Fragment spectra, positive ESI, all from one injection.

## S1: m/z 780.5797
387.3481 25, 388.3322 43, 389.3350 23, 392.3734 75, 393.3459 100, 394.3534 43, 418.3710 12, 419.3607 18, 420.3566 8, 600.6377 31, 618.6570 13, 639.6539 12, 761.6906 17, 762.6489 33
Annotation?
Ion formula probably C45H81NO7P+. What was isolated is the M+2 isotope of that ion. tR 58.5 min.

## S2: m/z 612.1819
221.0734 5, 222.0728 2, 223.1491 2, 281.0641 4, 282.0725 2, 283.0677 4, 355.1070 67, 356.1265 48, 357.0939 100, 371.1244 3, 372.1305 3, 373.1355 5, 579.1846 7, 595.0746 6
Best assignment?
Likely siloxane background ion. A better scan would help confirm this. tR 58.6 min.

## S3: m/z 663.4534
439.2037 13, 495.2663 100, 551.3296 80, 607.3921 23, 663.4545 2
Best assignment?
[M+H]+ of C42H63O4P; probably Tris(2,4-di-tert-butylphenyl)phosphate, CC(C)(C)c1ccc(OP(=O)(Oc2ccc(C(C)(C)C)cc2C(C)(C)C)Oc2ccc(C(C)(C)C)cc2C(C)(C)C)c(C(C)(C)C)c1 or a near isomer. tR 58.6 min.
Possible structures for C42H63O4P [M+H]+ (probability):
Tris(2,4-di-tert-butylphenyl)phosphate, CC(C)(C)c1ccc(OP(=O)(Oc2ccc(C(C)(C)C)cc2C(C)(C)C)Oc2ccc(C(C)(C)C)cc2C(C)(C)C)c(C(C)(C)C)c1 (0.40)
tris(3,5-ditert-butylphenyl) phosphate, CC(C)(C)c1cc(OP(=O)(Oc2cc(C(C)(C)C)cc(C(C)(C)C)c2)Oc2cc(C(C)(C)C)cc(C(C)(C)C)c2)cc(C(C)(C)C)c1 (0.04)
none of these (0.56)

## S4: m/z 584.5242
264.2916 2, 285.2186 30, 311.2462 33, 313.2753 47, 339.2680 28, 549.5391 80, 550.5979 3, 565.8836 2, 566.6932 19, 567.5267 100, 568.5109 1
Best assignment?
Ion formula probably C35H70NO5+. tR 58.7 min.

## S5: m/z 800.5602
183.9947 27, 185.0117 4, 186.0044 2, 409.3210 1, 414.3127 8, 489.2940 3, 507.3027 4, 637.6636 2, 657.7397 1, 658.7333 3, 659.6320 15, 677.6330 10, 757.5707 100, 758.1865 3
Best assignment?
Ion formula probably C45H80NNaO7P+. A better scan would help confirm this. Much of the strong signal is not assigned to this ion. tR 58.7 min.

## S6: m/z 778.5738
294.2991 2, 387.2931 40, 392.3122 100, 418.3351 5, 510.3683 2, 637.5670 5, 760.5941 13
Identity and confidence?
Ion formula probably C45H81NO7P+. tR 58.7 min.

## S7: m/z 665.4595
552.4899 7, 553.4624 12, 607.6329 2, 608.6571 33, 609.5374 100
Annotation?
Ion formula probably C42H64O4P+. What was isolated is the M+2 isotope of that ion. tR 58.7 min.

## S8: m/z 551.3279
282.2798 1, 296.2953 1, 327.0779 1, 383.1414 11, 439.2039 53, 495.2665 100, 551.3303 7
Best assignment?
Tentatively bis(2,4-ditert-butylphenyl) phenyl phosphate, CC(C)(C)c1ccc(OP(=O)(Oc2ccccc2)Oc2ccc(C(C)(C)C)cc2C(C)(C)C)c(C(C)(C)C)c1 (C34H47O4P, [M+H]+). Likely class: Organic phosphoric acids and derivatives. tR 58.7 min.
Possible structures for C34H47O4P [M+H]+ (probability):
bis(2,4-ditert-butylphenyl) phenyl phosphate, CC(C)(C)c1ccc(OP(=O)(Oc2ccccc2)Oc2ccc(C(C)(C)C)cc2C(C)(C)C)c(C(C)(C)C)c1 (0.54)
none of these (0.46)

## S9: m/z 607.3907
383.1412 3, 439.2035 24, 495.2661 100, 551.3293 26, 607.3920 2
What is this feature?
Likely formula C38H55O4P ([M+H]+, ion C38H56O4P+). tR 58.8 min.
Possible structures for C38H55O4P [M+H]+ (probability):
CC(C)(C)c1ccc(OP(=O)(Oc2ccc(C(C)(C)C)cc2C(C)(C)C)Oc2ccc(C(C)(C)C)cc2C(C)(C)C)cc1 (in silico) (0.16)
(2-tert-butylphenyl) bis(2,4-ditert-butylphenyl) phosphate, CC(C)(C)c1ccc(OP(=O)(Oc2ccccc2C(C)(C)C)Oc2ccc(C(C)(C)C)cc2C(C)(C)C)c(C(C)(C)C)c1 (0.04)
none of these (0.80)

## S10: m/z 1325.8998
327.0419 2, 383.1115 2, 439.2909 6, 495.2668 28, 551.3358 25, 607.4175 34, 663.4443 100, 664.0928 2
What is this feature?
Ion formula probably C84H127O8P2+. This ion alone may not settle the call. Much of the strong signal is not assigned to this ion. tR 58.8 min.

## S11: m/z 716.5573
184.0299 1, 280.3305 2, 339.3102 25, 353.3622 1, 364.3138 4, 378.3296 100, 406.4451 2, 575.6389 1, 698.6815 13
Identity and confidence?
Likely formula C40H78NO7P ([M+H]+, ion C40H79NO7P+). A better scan would help confirm this. tR 58.9 min.

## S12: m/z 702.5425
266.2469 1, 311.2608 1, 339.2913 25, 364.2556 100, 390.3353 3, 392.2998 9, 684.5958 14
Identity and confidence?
The ion is C39H77NO7P+. tR 58.9 min.

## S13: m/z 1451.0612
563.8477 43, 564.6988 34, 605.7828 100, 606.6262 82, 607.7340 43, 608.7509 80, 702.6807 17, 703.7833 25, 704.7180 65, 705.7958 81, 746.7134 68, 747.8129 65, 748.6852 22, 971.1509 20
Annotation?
Ion formula probably C79H154NO17P2+. A better scan would help confirm this. Much of the strong signal is not assigned to this ion. tR 59.0 min.

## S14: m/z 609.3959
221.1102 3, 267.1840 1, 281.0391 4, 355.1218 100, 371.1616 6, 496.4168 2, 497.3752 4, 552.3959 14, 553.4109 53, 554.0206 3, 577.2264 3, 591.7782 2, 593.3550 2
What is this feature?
Ion formula probably C38H56O4P+. What was isolated is the M+2 isotope of that ion. tR 59.0 min.

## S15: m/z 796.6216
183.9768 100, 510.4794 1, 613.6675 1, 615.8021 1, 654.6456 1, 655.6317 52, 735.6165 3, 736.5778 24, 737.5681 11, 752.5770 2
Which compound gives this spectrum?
Ion formula probably C46H87NO7P+. A better scan would help confirm this. tR 59.0 min.

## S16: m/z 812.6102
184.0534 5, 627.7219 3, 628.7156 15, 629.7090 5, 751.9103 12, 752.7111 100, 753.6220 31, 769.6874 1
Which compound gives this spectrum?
Ion formula probably C44H88NNaO8P+. Much of the strong signal is not assigned to this ion. tR 59.1 min.

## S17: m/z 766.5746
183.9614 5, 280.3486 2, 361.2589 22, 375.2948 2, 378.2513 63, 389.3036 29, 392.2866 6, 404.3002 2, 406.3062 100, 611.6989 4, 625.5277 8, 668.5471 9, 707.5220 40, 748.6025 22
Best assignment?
Ion formula probably C44H81NO7P+. tR 59.2 min.

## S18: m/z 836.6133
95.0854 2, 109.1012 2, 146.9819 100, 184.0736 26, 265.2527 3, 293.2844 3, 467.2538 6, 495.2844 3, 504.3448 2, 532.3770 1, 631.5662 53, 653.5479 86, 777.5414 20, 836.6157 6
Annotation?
Likely formula C46H88NO8P ([M+Na]+, ion C46H88NNaO8P+). Likely class: Glycerophospholipids. A better scan would help confirm this. tR 59.2 min.

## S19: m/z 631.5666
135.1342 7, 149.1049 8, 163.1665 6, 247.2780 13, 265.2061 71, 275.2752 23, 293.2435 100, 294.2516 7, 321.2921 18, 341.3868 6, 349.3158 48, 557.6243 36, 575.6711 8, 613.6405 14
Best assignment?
Ion formula probably C41H75O4+. A better scan would help confirm this. tR 59.2 min.

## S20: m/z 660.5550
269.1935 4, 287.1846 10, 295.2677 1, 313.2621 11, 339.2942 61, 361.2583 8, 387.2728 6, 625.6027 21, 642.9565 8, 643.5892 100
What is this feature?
Ion formula probably C41H74NO5+. A better scan would help confirm this. Much of the strong signal is not assigned to this ion. tR 59.4 min.

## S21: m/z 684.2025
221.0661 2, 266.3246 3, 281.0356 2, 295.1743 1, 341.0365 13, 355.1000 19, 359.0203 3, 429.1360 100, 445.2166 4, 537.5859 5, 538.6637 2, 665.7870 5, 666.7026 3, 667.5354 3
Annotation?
Likely siloxane background ion. A better scan would help confirm this. tR 59.5 min.

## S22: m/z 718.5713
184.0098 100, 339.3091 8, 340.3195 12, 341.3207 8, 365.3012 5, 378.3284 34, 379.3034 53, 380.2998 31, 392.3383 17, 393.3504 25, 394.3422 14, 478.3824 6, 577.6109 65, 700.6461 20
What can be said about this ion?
Ion formula probably C40H81NO7P+. A better scan would help confirm this. tR 59.6 min.

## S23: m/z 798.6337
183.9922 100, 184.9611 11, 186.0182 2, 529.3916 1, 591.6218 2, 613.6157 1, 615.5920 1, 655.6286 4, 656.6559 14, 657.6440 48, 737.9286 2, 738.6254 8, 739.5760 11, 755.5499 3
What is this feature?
Ion formula probably C46H89NO7P+. A better scan would help confirm this. tR 59.6 min.

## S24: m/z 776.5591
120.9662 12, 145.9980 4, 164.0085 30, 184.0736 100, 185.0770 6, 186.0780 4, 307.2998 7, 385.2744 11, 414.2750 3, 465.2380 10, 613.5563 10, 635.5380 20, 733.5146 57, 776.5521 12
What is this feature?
Ion formula probably C45H79NO7P+. A better scan would help confirm this. tR 59.6 min.

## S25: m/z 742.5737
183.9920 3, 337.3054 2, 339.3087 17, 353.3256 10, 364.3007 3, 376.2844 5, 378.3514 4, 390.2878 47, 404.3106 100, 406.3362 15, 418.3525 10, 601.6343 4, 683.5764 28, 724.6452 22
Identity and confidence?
Ion formula probably C42H81NO7P+. A better scan would help confirm this. tR 59.7 min.

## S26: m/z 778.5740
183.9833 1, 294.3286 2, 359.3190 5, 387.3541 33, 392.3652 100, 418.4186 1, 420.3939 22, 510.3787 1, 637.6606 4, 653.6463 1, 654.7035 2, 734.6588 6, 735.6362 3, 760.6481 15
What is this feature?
Tentatively the lipid PE 40:4 (C45H82NO8P, [M+H-H2O]+). A better scan would help confirm this. tR 59.7 min.

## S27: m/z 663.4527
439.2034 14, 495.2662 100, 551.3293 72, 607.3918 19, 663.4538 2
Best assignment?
[M+H]+ of C42H63O4P; probably Tris(2,4-di-tert-butylphenyl)phosphate, CC(C)(C)c1ccc(OP(=O)(Oc2ccc(C(C)(C)C)cc2C(C)(C)C)Oc2ccc(C(C)(C)C)cc2C(C)(C)C)c(C(C)(C)C)c1 or a near isomer. Likely class: Organic phosphoric acids and derivatives. tR 59.7 min.
Possible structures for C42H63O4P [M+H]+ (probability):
Tris(2,4-di-tert-butylphenyl)phosphate, CC(C)(C)c1ccc(OP(=O)(Oc2ccc(C(C)(C)C)cc2C(C)(C)C)Oc2ccc(C(C)(C)C)cc2C(C)(C)C)c(C(C)(C)C)c1 (0.40)
tris(3,5-ditert-butylphenyl) phosphate, CC(C)(C)c1cc(OP(=O)(Oc2cc(C(C)(C)C)cc(C(C)(C)C)c2)Oc2cc(C(C)(C)C)cc(C(C)(C)C)c2)cc(C(C)(C)C)c1 (0.04)
none of these (0.56)

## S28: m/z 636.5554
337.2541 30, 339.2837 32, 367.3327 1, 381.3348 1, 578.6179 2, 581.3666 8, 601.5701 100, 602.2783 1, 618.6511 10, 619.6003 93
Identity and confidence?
Ion formula probably C39H74NO5+. A better scan would help confirm this. Much of the strong signal is not assigned to this ion. tR 59.8 min.

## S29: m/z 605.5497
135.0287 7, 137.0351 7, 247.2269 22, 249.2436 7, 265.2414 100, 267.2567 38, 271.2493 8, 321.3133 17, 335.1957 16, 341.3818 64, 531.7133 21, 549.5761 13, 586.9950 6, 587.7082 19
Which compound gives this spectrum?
Ion formula probably C39H73O4+. A better scan would help confirm this. tR 59.9 min.

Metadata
Organism or sample type: Homo sapiens
Mass spectrometer: LTQ Orbitrap Velos
Sample: treatment: MERS-CoV delta16 mutant infection; time: 18 hours; material: Calu-3 2B4 cells; method: lipidomics, positive mode
Data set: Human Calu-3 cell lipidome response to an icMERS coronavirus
